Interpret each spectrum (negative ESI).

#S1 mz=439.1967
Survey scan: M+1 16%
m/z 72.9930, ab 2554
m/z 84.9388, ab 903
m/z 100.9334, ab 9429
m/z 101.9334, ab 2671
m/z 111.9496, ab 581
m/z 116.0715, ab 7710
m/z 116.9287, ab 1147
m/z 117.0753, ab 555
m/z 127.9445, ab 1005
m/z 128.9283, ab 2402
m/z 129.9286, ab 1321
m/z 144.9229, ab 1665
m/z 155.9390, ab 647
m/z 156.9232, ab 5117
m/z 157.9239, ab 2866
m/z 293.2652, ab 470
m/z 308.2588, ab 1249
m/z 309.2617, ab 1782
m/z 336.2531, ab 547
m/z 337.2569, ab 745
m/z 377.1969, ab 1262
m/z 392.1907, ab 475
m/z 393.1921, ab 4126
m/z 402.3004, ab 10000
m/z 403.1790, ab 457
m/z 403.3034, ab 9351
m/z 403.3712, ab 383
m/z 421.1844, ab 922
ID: Losses from the precursor: CH2O2 to 393.1921. No formula scored well. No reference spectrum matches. Elutes at 391 s. Energy setting: 30.

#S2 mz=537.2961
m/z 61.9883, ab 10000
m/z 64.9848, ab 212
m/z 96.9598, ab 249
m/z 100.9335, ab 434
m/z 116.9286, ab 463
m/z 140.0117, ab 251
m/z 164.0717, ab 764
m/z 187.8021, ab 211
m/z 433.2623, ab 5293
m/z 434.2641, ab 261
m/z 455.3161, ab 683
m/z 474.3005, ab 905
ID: Ranked ion formulas (unconfirmed): C31H41N2O6- (score 0.53, explains 59%). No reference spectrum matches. The spectrum may be mixed. Elutes at 391 s. Energy setting: 30.

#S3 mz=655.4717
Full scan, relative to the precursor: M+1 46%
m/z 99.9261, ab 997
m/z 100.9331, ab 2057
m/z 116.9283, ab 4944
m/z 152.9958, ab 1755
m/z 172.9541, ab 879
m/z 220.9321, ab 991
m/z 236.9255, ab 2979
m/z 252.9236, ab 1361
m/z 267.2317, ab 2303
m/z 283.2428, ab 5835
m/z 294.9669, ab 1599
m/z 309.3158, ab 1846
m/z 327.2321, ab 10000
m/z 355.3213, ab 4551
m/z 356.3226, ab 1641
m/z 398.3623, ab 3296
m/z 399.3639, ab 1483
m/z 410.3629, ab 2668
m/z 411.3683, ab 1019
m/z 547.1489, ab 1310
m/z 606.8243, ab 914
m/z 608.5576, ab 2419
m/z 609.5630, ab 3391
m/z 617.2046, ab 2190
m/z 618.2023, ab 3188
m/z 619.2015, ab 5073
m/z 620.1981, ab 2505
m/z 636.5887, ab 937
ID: Ion formula probably C44H63O4-. Much of the strong signal is not assigned to this ion. Elutes at 394 s. Energy setting: 30.

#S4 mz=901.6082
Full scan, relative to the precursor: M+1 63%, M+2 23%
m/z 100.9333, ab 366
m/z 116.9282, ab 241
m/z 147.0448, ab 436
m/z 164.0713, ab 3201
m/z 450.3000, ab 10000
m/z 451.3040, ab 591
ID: Ion formula probably C58H81N2O6-. Another ion of the same compound would help confirm this. Elutes at 397 s. Energy setting: 30.
Fragment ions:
450.3000: C29H40NO3-
164.0713: C9H10NO2-
147.0448: C9H7O2-

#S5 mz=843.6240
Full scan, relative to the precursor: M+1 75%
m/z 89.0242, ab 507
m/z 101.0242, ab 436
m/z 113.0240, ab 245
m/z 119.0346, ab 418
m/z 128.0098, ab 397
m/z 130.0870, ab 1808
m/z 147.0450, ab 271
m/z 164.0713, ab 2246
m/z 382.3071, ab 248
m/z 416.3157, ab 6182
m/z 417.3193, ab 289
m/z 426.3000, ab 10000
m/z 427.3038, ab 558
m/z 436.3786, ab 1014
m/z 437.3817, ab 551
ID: No formula scored well. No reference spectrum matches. Elutes at 400 s. Energy setting: 30.

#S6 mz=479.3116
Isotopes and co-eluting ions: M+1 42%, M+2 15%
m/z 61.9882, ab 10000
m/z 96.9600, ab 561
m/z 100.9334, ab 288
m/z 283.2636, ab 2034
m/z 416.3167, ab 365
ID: Ranked ion formulas (unconfirmed): C26H43N2O6- (score 0.81, explains 82%). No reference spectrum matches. Elutes at 400 s. Energy setting: 30.

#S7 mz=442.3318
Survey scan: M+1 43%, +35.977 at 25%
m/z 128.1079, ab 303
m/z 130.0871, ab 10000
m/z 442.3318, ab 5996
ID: Likely formula C28H45NO3 ([M-H]-, ion C28H44NO3-). Elutes at 402 s. Energy setting: 30.
Fragment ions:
442.3318: C28H44NO3- (precursor)
130.0871: C6H12NO2-

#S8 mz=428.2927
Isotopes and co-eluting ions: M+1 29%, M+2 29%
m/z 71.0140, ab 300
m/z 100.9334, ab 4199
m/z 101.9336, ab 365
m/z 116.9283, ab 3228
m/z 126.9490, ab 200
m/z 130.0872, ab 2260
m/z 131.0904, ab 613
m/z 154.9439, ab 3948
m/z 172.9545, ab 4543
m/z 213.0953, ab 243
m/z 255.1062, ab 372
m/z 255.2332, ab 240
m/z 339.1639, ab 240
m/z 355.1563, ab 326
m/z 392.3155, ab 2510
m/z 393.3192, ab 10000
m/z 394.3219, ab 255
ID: The ion is C24H43ClNO3-. Another ion of the same compound would help confirm this. Much of the strong signal is not assigned to this ion. Elutes at 404 s. Energy setting: 30.

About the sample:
Species: Mus musculus
Mass spectrometer: Thermo Orbitrap Exploris 120
Material: ileal contents
Time: 8 weeks
Dose: 0 mg/kg
Treatment: saline control (gavage)
Strain: C57BL/6J
Extract: 80% methanol-water
Title: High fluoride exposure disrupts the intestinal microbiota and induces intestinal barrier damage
